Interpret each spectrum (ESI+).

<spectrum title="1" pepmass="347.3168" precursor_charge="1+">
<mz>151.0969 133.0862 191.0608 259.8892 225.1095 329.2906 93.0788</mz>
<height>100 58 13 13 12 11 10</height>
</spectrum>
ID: Tentative composition C20H43O4+. Elutes at 9.8 min.
Annotated peaks: 151.0969 = C6H15O4+
Chance of each structure for C20H42O4 [M+H]+: 2-[2-(2-tetradecoxyethoxy)ethoxy]ethanol, CCCCCCCCCCCCCCOCCOCCOCCO 30% | 2-[2-(2-tetradecan-2-yloxyethoxy)ethoxy]ethanol, CCCCCCCCCCCCC(C)OCCOCCOCCO 7% | 1-(3-hydroxypropoxy)-3-tetradecoxypropan-2-ol, CCCCCCCCCCCCCCOCC(O)COCCCO 5% | 1-(2-hydroxypropoxy)-3-tetradecoxypropan-2-ol, CCCCCCCCCCCCCCOCC(O)COCC(C)O 4% | other 54%

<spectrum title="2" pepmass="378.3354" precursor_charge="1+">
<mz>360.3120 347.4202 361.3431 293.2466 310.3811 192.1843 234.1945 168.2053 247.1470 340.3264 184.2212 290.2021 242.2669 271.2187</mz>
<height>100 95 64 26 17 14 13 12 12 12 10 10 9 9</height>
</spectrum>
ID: Ion formula C22H45NNaO2+; adduct and structure open. Another ion of the same compound would help confirm this. Some main peaks are unassigned, so the spectrum may be mixed. Elutes at 9.8 min.

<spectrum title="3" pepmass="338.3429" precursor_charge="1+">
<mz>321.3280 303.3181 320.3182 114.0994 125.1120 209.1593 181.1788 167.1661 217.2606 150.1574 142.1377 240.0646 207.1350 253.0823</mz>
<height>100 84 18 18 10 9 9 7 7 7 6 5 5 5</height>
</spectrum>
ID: Tentative composition C22H44NO+. This scan alone may not settle the call. Some main peaks are unassigned, so the spectrum may be mixed. Elutes at 9.8 min.

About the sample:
Sample origin: Homo sapiens
Mass spectrometer: LTQ Orbitrap Velos
Study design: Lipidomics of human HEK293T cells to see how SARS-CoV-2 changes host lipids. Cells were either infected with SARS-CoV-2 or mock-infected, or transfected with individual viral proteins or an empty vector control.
Material: cells
Strain: HEK293T
Treatment: viral protein S plasmid
Time: 48 h
Title: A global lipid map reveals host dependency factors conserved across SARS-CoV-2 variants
